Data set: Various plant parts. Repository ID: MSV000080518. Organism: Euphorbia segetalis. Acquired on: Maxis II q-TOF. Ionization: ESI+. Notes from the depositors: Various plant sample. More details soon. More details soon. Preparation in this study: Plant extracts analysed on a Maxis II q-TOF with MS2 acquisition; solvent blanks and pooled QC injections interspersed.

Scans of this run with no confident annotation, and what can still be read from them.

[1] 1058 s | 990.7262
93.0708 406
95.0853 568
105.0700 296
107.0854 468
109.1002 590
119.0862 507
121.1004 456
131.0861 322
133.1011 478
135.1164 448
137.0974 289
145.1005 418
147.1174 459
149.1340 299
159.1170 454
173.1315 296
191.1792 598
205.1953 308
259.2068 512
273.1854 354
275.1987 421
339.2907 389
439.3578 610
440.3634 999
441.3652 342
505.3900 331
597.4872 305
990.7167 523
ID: Ion formula probably C57H100NO12+.
Peak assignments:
  95.0853: C7H11+
  105.0700: C8H9+
  107.0854: C8H11+
  109.1002: C8H13+
  119.0862: C9H11+
  131.0861: C10H11+
  135.1164: C10H15+
  145.1005: C11H13+
  147.1174: C11H15+
  159.1170: C12H15+
  173.1315: C13H17+
  191.1792: C14H23+
  205.1953: C15H25+
  273.1854: C18H25O2+
  275.1987: C18H27O2+
  339.2907: C24H37N+•
  439.3578: C30H47O2+
  440.3634: C30H48O2+•
  505.3900: C34H51NO2+•
  597.4872: C39H65O4+
  990.7167: precursor

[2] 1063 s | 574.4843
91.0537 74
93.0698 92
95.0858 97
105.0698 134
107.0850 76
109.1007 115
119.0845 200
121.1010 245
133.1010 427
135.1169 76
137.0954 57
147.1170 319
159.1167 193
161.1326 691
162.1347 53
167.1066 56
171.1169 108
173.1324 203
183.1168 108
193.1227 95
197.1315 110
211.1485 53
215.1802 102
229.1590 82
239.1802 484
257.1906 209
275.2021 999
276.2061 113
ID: Composition C36H64NO4+; not identified further.
Peak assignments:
  91.0537: C7H7+
  93.0698: C7H9+
  95.0858: C7H11+
  105.0698: C8H9+
  107.0850: C8H11+
  109.1007: C8H13+
  119.0845: C9H11+
  135.1169: C10H15+
  137.0954: C9H13O+
  147.1170: C11H15+
  159.1167: C12H15+
  161.1326: C12H17+
  167.1066: C10H15O2+
  171.1169: C13H15+
  173.1324: C13H17+
  183.1168: C14H15+
  193.1227: C12H17O2+
  197.1315: C15H17+
  211.1485: C16H19+
  229.1590: C16H21O+
  257.1906: C18H25O+

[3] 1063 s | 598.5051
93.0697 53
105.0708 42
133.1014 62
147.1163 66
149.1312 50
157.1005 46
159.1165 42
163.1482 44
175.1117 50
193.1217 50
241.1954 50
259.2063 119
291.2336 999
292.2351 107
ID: Ion formula probably C35H68NO6+. This spectrum alone may not be enough to confirm it.

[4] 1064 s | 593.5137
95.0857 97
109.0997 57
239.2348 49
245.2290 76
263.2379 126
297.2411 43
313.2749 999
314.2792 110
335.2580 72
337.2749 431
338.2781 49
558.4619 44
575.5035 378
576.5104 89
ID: Composition C37H69O5+; not identified further. This scan alone may not settle the call.

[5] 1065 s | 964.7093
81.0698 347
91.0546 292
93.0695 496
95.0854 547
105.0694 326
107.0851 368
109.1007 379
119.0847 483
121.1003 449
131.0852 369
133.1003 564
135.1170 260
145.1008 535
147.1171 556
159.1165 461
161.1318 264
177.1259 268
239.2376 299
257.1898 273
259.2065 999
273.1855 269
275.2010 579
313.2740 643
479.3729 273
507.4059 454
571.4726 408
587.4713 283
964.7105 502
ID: By mass alone: 161.1318 C12H17+, 159.1165 C12H15+, 147.1171 C11H15+, 145.1008 C11H13+, 135.1170 C10H15+, 131.0852 C10H11+, 119.0847 C9H11+, 109.1007 C8H13+, 107.0851 C8H11+, 105.0694 C8H9+, 95.0854 C7H11+, 93.0695 C7H9+, 91.0546 C7H7+, 81.0698 C6H9+. Often a marker: 91.0546 (benzyl or tropylium); isomers are possible. No formula scored well. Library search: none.

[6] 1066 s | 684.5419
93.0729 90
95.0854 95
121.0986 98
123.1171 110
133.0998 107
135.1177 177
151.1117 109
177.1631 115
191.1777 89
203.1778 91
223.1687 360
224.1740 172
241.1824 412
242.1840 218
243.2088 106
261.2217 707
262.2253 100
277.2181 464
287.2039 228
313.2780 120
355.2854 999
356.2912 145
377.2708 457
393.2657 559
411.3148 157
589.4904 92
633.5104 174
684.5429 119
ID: By mass alone: 151.1117 C10H15O+, 123.1171 C9H15+, 95.0854 C7H11+. No formula scored well. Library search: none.

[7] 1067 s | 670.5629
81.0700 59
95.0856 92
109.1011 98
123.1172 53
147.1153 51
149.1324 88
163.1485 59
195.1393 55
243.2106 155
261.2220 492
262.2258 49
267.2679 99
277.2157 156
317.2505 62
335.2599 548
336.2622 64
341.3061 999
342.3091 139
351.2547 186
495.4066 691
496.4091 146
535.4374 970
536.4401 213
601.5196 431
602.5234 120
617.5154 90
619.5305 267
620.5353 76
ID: Composition C39H76NO7+; not identified further.

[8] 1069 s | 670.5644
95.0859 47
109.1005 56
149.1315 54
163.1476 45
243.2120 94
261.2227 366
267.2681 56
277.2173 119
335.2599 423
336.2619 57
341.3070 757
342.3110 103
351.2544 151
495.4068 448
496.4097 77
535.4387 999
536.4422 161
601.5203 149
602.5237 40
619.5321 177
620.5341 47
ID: Composition C39H76NO7+; not identified further. This scan alone may not settle the call.

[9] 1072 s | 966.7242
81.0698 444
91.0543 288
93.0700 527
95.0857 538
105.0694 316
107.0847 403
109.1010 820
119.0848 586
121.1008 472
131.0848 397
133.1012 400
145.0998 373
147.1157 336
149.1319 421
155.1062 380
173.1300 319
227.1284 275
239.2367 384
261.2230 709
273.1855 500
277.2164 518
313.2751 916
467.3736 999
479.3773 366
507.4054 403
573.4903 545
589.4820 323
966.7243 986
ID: By mass alone: 155.1062 C9H15O2+, 149.1319 C11H17+, 147.1157 C11H15+, 131.0848 C10H11+, 119.0848 C9H11+, 109.1010 C8H13+, 107.0847 C8H11+, 105.0694 C8H9+, 95.0857 C7H11+, 93.0700 C7H9+, 91.0543 C7H7+, 81.0698 C6H9+. Often a marker: 91.0543 (benzyl or tropylium); isomers are possible. No formula scored well. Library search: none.

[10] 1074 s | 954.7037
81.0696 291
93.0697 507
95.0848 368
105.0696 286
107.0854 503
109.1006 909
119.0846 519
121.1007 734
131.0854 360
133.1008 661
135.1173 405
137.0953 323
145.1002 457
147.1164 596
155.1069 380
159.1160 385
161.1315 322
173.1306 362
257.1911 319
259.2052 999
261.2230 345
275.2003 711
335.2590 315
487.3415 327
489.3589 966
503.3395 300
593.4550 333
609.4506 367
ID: By mass alone: 161.1315 C12H17+, 159.1160 C12H15+, 155.1069 C9H15O2+, 147.1164 C11H15+, 145.1002 C11H13+, 135.1173 C10H15+, 131.0854 C10H11+, 119.0846 C9H11+, 109.1006 C8H13+, 107.0854 C8H11+, 105.0696 C8H9+, 95.0848 C7H11+, 93.0697 C7H9+, 81.0696 C6H9+. No formula scored well. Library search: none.

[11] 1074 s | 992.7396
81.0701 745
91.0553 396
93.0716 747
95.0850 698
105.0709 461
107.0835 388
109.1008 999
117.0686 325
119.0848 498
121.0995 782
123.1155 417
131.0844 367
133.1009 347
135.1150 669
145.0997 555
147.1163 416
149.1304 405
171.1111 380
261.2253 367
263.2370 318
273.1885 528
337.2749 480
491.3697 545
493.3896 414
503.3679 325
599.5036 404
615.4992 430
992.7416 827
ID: Ion formula probably C57H102NO12+.

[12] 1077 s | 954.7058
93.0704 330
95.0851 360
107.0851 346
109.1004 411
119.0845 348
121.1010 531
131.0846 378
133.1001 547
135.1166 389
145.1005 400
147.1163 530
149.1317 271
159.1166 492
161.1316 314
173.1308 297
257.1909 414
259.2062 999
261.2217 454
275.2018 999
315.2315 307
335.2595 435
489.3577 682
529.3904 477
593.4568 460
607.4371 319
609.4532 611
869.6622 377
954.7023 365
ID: By mass alone: 161.1316 C12H17+, 159.1166 C12H15+, 149.1317 C11H17+, 147.1163 C11H15+, 145.1005 C11H13+, 135.1166 C10H15+, 131.0846 C10H11+, 119.0845 C9H11+, 109.1004 C8H13+, 107.0851 C8H11+, 95.0851 C7H11+, 93.0704 C7H9+. No formula scored well. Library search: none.

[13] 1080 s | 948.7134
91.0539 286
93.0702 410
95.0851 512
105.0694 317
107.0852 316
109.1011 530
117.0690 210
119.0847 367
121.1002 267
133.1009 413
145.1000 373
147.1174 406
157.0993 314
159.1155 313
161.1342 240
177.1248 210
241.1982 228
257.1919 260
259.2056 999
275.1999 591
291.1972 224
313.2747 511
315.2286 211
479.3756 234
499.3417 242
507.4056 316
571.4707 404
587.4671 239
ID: By mass alone: 119.0847 C9H11+, 117.0690 C9H9+, 109.1011 C8H13+, 107.0852 C8H11+, 105.0694 C8H9+, 95.0851 C7H11+, 93.0702 C7H9+, 91.0539 C7H7+. Often a marker: 91.0539 (benzyl or tropylium); isomers are possible. No formula scored well. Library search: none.

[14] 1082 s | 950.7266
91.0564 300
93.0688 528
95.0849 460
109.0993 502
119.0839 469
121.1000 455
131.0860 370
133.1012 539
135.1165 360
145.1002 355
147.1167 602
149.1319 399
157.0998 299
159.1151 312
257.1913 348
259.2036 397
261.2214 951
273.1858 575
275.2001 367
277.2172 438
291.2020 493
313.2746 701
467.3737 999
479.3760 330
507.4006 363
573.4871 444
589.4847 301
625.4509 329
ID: By mass alone: 149.1319 C11H17+, 147.1167 C11H15+, 145.1002 C11H13+, 135.1165 C10H15+, 95.0849 C7H11+. No formula scored well. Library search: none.

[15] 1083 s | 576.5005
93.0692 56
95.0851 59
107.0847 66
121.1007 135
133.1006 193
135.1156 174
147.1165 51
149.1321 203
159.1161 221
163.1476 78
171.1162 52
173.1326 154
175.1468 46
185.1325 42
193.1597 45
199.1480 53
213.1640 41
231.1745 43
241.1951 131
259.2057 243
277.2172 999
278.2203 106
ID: Ion formula probably C36H66NO4+.
Peak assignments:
  93.0692: C7H9+
  95.0851: C7H11+
  107.0847: C8H11+
  135.1156: C10H15+
  147.1165: C11H15+
  149.1321: C11H17+
  159.1161: C12H15+
  163.1476: C12H19+
  171.1162: C13H15+
  173.1326: C13H17+
  175.1468: C13H19+
  185.1325: C14H17+
  199.1480: C15H19+
  213.1640: C16H21+
  231.1745: C16H23O+
  241.1951: C18H25+
  259.2057: C18H27O+

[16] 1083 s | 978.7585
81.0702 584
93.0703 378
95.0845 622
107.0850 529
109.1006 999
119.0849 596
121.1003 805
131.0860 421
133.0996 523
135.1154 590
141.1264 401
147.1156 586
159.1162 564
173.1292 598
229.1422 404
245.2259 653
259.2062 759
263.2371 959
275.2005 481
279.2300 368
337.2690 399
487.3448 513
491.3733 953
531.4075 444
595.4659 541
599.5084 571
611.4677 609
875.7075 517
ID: By mass alone: 159.1162 C12H15+, 119.0849 C9H11+, 109.1006 C8H13+, 107.0850 C8H11+, 95.0845 C7H11+, 93.0703 C7H9+, 81.0702 C6H9+. No formula scored well. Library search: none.

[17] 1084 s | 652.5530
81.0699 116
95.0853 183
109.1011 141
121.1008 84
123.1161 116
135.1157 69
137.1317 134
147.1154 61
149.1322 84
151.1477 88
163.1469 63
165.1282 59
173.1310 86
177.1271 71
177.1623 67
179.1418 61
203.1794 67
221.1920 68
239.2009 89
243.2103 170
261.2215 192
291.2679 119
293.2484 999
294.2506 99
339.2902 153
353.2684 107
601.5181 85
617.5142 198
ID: Composition C39H74NO6+; not identified further.
Peak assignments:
  81.0699: C6H9+
  95.0853: C7H11+
  109.1011: C8H13+
  123.1161: C9H15+
  135.1157: C10H15+
  137.1317: C10H17+
  149.1322: C11H17+
  151.1477: C11H19+
  163.1469: C12H19+
  177.1271: C12H17O+
  179.1418: C12H19O+
  203.1794: C15H23+
  239.2009: C15H27O2+
  243.2103: C18H27+
  261.2215: C18H29O+
  291.2679: C20H35O+
  339.2902: C21H39O3+
  353.2684: C21H37O4+
  617.5142: C39H69O5+ (H2O + NH3 lost)

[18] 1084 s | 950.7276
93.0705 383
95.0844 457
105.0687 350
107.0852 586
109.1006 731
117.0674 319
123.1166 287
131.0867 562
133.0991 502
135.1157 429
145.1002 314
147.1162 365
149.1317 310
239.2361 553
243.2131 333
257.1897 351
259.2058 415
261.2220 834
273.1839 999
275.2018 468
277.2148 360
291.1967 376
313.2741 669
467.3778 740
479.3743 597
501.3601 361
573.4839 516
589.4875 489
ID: Ion formula probably C55H100NO11+. This ion alone may not settle the call.
Peak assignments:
  93.0705: C7H9+
  95.0844: C7H11+
  105.0687: C8H9+
  107.0852: C8H11+
  109.1006: C8H13+
  123.1166: C9H15+
  135.1157: C10H15+
  145.1002: C11H13+
  147.1162: C11H15+
  149.1317: C11H17+
  239.2361: C16H31O+
  257.1897: C18H25O+
  259.2058: C18H27O+
  273.1839: C18H25O2+
  277.2148: C18H29O2+
  291.1967: C21H25N+•
  313.2741: C19H37O3+
  501.3601: C34H47NO2+•
  573.4839: C37H65O4+

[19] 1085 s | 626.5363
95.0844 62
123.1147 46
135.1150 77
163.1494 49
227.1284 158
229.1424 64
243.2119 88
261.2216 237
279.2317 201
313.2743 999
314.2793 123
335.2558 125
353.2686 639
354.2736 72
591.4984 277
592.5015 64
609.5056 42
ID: Ion formula probably C37H72NO6+.
Peak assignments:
  95.0844: C7H11+
  229.1424: C12H21O4+
  261.2216: C18H29O+
  279.2317: C18H31O2+
  313.2743: C19H37O3+
  335.2558: C21H35O3+
  353.2686: C21H37O4+
  591.4984: C37H67O5+ (H2O + NH3 lost)
  609.5056: C37H69O6+ (NH3 lost)
